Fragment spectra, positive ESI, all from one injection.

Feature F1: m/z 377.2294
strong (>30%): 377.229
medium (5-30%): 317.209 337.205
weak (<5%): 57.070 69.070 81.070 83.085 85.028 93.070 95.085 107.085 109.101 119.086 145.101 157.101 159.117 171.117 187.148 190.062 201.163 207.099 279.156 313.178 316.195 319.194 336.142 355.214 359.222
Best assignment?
C20H34NaO5+; most likely C20H34O5 as [M+Na]+. No structure assigned. A better scan would help confirm this. Confidence 0.87. Retention time: 6.6 min.
Annotated peaks: 57.070 C4H9+; 69.070 C5H9+; 81.070 C6H9+; 83.085 C6H11+; 85.028 C4H5O2+; 93.070 C7H9+; 95.085 C7H11+; 107.085 C8H11+; 109.101 C8H13+; 119.086 C9H11+; 145.101 C11H13+; 157.101 C12H13+; 159.117 C12H15+; 171.117 C13H15+; 187.148 C14H19+ (loss of C6H15NaO5); 201.163 C15H21+ (loss of C5H13NaO5); 207.099 C10H16NaO3+ (loss of C10H18O2); 279.156 C14H24NaO4+ (loss of C6H10O); 317.209 C18H30NaO3+ (loss of C2H4O2); 377.229 precursor

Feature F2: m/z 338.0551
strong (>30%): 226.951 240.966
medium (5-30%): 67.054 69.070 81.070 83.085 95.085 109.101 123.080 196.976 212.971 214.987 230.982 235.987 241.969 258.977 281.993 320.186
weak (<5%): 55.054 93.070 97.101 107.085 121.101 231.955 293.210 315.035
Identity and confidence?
Reads as inorganic or metal-containing ion. Confidence 0.80. Retention time: 6.7 min.

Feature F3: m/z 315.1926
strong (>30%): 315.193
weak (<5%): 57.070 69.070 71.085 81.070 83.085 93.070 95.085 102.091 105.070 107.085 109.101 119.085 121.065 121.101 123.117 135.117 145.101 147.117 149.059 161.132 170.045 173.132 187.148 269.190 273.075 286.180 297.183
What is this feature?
C18H28NaO3+; most likely C18H28O3 as [M+Na]+. No structure assigned. A better scan would help confirm this. Confidence 0.75. Retention time: 6.7 min.
Annotated peaks: 57.070 C4H9+; 69.070 C5H9+; 71.085 C5H11+; 81.070 C6H9+; 83.085 C6H11+; 93.070 C7H9+; 95.085 C7H11+; 105.070 C8H9+; 107.085 C8H11+; 109.101 C8H13+; 119.085 C9H11+ (loss of C9H17NaO3); 121.065 C8H9O+ (loss of C10H19NaO2); 123.117 C9H15+ (loss of C9H13NaO3); 135.117 C10H15+ (loss of C8H13NaO3); 145.101 C11H13+ (loss of C7H15NaO3); 147.117 C11H15+ (loss of C7H13NaO3); 149.059 C9H9O2+ (loss of C9H19NaO); 161.132 C12H17+ (loss of C6H11NaO3); 173.132 C13H17+ (loss of C5H11NaO3); 187.148 C14H19+ (loss of C4H9NaO3); 315.193 precursor

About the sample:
Source: Alternaria
Acquired on: Q Exactive
Method: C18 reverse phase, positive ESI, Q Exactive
Time: 3 weeks
Extract: ethyl acetate
Material: fungal culture extract
Data set: Chemical and Genetic Fungal Diversity
Tags: LCMS, ALTERNARIA
